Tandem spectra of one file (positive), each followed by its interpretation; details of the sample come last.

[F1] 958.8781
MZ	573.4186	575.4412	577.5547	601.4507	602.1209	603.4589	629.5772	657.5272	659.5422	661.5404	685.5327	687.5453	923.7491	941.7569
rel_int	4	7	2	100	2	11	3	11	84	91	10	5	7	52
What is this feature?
Tentative composition C61H116NO6+. Some main peaks are unassigned, so the spectrum may be mixed. RT 1756 s.

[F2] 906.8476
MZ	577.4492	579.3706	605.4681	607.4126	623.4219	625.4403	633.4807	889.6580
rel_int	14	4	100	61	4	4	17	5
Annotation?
Tentative composition C57H112NO6+. Some main peaks are unassigned, so the spectrum may be mixed. RT 1758 s.

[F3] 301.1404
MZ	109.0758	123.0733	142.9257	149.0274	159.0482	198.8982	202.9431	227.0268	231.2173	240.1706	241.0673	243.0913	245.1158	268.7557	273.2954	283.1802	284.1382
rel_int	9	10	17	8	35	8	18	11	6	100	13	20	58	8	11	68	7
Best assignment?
Tentative composition C16H22NaO4+. Some main peaks are unassigned, so the spectrum may be mixed. RT 1757 s.

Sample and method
Organism: Homo sapiens
Acquired on: LTQ Velos ETD
Method: LC-MS/MS lipidomics, positive mode
Clinical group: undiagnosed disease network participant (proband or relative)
Material: blood plasma
Dataset: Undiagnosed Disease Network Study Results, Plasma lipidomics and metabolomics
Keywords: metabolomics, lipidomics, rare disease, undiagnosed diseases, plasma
